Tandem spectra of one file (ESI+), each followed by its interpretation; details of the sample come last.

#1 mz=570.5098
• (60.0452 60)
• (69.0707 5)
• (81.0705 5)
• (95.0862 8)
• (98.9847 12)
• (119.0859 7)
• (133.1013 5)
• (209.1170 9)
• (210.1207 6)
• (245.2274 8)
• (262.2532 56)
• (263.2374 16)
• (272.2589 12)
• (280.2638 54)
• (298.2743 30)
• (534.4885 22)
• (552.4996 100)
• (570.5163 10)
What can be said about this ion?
Ion C34H68NO5+, likely [M+H]+ of C34H67NO5; structure open. RT 455 s.
Fragment ions: 570.5163: precursor; 552.4996: C34H66NO4+ (loss of H2O); 534.4885: C34H64NO3+ (loss of 2 H2O); 298.2743: C18H36NO2+; 280.2638: C18H34NO+; 272.2589: C16H34NO2+; 263.2374: C18H31O+; 262.2532: C18H32N+; 245.2274: C18H29+; 209.1170: C12H17O3+; 133.1013: C10H13+; 119.0859: C9H11+; 95.0862: C7H11+; 81.0705: C6H9+; 69.0707: C5H9+; 60.0452: C2H6NO+

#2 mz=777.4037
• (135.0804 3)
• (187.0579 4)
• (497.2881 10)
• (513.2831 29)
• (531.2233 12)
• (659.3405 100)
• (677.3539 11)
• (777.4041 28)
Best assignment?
Tentative composition C39H62NaO14+. RT 455 s.
Fragment ions: 777.4041: precursor; 531.2233: C26H36NaO10+

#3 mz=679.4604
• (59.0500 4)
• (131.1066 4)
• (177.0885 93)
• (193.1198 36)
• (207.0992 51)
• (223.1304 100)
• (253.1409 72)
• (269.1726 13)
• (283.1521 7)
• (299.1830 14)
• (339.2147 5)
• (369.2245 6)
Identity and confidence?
[M+Na]+ of C33H68O12; best candidate, uncertain: PPG (11), CC(O)COC(C)COC(C)COC(C)COC(C)COC(C)COC(C)COC(C)COC(C)COC(C)COC(C)CO. Another ion of the same compound would help confirm this. RT 456 s.
Fragment ions: 299.1830: C14H28NaO5+; 269.1726: C13H26NaO4+; 131.1066: C7H15O2+; 59.0500: C3H7O+

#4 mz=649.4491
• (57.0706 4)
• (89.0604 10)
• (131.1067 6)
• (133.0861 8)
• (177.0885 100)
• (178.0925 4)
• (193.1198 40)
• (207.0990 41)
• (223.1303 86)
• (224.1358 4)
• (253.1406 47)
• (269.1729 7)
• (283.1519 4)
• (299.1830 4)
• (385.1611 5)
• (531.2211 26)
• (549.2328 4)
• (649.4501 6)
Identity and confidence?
Tentative composition C32H66NaO11+. Another ion of the same compound would help confirm this. RT 456 s.
Fragment ions: 649.4501: precursor; 299.1830: C14H28NaO5+; 269.1729: C13H26NaO4+; 133.0861: C6H13O3+; 131.1067: C7H15O2+; 89.0604: C4H9O2+

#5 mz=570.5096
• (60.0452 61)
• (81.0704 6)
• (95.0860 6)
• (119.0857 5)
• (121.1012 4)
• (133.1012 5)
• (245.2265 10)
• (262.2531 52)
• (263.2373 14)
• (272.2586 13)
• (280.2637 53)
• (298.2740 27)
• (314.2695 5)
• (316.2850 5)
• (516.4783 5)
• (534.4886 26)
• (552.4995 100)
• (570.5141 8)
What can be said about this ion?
Ion C34H68NO5+, likely [M+H]+ of C34H67NO5; structure open. RT 457 s.
Fragment ions: 570.5141: precursor; 552.4995: C34H66NO4+ (loss of H2O); 534.4886: C34H64NO3+ (loss of 2 H2O); 516.4783: C34H62NO2+ (loss of 3 H2O); 316.2850: C18H38NO3+; 314.2695: C18H36NO3+; 298.2740: C18H36NO2+; 280.2637: C18H34NO+; 272.2586: C16H34NO2+; 263.2373: C18H31O+; 262.2531: C18H32N+; 245.2265: C18H29+; 133.1012: C10H13+; 119.0857: C9H11+; 95.0860: C7H11+; 81.0704: C6H9+; 60.0452: C2H6NO+

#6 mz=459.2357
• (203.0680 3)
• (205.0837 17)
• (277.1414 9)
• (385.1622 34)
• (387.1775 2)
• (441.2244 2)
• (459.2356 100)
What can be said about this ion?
Ion C24H36NaO7+, likely [M+Na]+ of C24H36O7; structure open. RT 458 s.
Fragment ions: 459.2356: precursor; 441.2244: C24H34NaO6+ (loss of H2O); 387.1775: C20H28NaO6+ (loss of C4H8O); 385.1622: C20H26NaO6+ (loss of C4H10O); 277.1414: C14H22NaO4+; 205.0837: C10H14NaO3+; 203.0680: C10H12NaO3+

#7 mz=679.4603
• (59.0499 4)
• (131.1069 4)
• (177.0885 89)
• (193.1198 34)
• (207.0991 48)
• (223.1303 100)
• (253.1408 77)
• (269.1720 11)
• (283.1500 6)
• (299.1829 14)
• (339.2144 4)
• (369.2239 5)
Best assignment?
[M+Na]+ of C33H68O12, probably PPG (11), CC(O)COC(C)COC(C)COC(C)COC(C)COC(C)COC(C)COC(C)COC(C)COC(C)COC(C)CO. Another ion of the same compound would help confirm this. RT 458 s.
Fragment ions: 299.1829: C14H28NaO5+; 269.1720: C13H26NaO4+

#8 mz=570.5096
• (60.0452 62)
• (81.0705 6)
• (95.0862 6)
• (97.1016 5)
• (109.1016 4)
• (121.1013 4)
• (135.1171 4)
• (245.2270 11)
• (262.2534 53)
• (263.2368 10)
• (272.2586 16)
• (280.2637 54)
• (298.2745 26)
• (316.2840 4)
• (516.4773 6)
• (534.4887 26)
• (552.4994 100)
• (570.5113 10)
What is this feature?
Ion C34H68NO5+, likely [M+H]+ of C34H67NO5; structure open. RT 459 s.
Fragment ions: 570.5113: precursor; 552.4994: C34H66NO4+ (loss of H2O); 534.4887: C34H64NO3+ (loss of 2 H2O); 516.4773: C34H62NO2+ (loss of 3 H2O); 316.2840: C18H38NO3+; 298.2745: C18H36NO2+; 280.2637: C18H34NO+; 272.2586: C16H34NO2+; 263.2368: C18H31O+; 262.2534: C18H32N+; 245.2270: C18H29+; 135.1171: C10H15+; 109.1016: C8H13+; 97.1016: C7H13+; 95.0862: C7H11+; 81.0705: C6H9+; 60.0452: C2H6NO+

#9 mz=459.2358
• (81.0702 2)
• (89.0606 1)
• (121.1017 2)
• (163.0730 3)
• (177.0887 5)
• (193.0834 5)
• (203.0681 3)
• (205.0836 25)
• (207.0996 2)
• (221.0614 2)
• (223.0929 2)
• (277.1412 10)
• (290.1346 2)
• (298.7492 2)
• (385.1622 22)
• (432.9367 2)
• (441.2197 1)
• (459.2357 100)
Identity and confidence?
Ion C24H36NaO7+, likely [M+Na]+ of C24H36O7; structure open. Class: Prenol lipids. RT 459 s.
Fragment ions: 459.2357: precursor; 385.1622: C20H26NaO6+ (loss of C4H10O); 277.1412: C14H22NaO4+; 207.0996: C10H16NaO3+; 205.0836: C10H14NaO3+; 203.0681: C10H12NaO3+; 193.0834: C9H14NaO3+; 177.0887: C9H14NaO2+; 81.0702: C6H9+

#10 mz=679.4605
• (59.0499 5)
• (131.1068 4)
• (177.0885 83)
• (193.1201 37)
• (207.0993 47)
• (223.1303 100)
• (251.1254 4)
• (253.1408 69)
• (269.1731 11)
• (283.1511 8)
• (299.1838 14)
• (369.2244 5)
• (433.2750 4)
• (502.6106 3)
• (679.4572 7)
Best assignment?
[M+Na]+ of C33H68O12, probably PPG (11), CC(O)COC(C)COC(C)COC(C)COC(C)COC(C)COC(C)COC(C)COC(C)COC(C)COC(C)CO. Another ion of the same compound would help confirm this. RT 460 s.
Fragment ions: 679.4572: precursor; 299.1838: C14H28NaO5+; 269.1731: C13H26NaO4+; 59.0499: C3H7O+

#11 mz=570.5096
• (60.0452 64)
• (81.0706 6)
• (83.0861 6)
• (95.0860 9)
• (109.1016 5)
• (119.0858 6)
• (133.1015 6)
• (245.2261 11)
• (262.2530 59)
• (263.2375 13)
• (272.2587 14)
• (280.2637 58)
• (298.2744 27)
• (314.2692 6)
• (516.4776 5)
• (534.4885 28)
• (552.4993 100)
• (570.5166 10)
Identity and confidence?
Ion C34H68NO5+, likely [M+H]+ of C34H67NO5; structure open. RT 460 s.
Fragment ions: 570.5166: precursor; 552.4993: C34H66NO4+ (loss of H2O); 534.4885: C34H64NO3+ (loss of 2 H2O); 516.4776: C34H62NO2+ (loss of 3 H2O); 314.2692: C18H36NO3+; 298.2744: C18H36NO2+; 280.2637: C18H34NO+; 272.2587: C16H34NO2+; 263.2375: C18H31O+; 262.2530: C18H32N+; 245.2261: C18H29+; 133.1015: C10H13+; 119.0858: C9H11+; 109.1016: C8H13+; 95.0860: C7H11+; 83.0861: C6H11+; 81.0706: C6H9+; 60.0452: C2H6NO+

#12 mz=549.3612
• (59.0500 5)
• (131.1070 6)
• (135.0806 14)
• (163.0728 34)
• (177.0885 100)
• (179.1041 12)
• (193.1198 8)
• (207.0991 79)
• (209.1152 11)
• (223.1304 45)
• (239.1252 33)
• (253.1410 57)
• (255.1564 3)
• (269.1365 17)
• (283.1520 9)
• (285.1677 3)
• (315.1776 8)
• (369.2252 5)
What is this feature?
Fragments with one fitting formula: 131.1070 C7H15O2+. No confident formula. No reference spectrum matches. RT 460 s.

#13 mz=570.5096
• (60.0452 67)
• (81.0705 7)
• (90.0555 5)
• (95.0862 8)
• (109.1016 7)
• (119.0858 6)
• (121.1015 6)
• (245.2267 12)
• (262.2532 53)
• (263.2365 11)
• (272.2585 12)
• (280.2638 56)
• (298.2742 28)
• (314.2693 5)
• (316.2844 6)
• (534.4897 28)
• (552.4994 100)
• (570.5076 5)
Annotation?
Ion C34H68NO5+, likely [M+H]+ of C34H67NO5; structure open. RT 462 s.
Fragment ions: 570.5076: precursor; 552.4994: C34H66NO4+ (loss of H2O); 534.4897: C34H64NO3+ (loss of 2 H2O); 316.2844: C18H38NO3+; 314.2693: C18H36NO3+; 298.2742: C18H36NO2+; 280.2638: C18H34NO+; 272.2585: C16H34NO2+; 263.2365: C18H31O+; 262.2532: C18H32N+; 245.2267: C18H29+; 119.0858: C9H11+; 109.1016: C8H13+; 95.0862: C7H11+; 90.0555: C3H8NO2+; 81.0705: C6H9+; 60.0452: C2H6NO+

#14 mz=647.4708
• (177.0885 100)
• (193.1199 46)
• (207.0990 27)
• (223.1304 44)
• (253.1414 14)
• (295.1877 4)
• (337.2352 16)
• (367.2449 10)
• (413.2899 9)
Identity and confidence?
No confident formula. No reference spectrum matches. RT 462 s.

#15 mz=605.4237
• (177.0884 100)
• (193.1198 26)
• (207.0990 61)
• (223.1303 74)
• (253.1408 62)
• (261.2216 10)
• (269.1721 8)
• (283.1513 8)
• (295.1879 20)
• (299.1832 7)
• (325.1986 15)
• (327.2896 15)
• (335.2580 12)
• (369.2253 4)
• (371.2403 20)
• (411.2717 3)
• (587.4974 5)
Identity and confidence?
[M+Na]+ of C30H62O10; a weak lead is Polidocanol, CCCCCCCCCCCCOCCOCCOCCOCCOCCOCCOCCOCCOCCO or something close to it. Another ion of the same compound would help confirm this. RT 462 s.
Fragment ions: 371.2403: C18H36NaO6+; 327.2896: C20H39O3+; 299.1832: C14H28NaO5+; 269.1721: C13H26NaO4+; 261.2216: C18H29O+

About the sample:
Source: Penstemon hirsutus
MS platform: Orbitrap Fusion
Sample: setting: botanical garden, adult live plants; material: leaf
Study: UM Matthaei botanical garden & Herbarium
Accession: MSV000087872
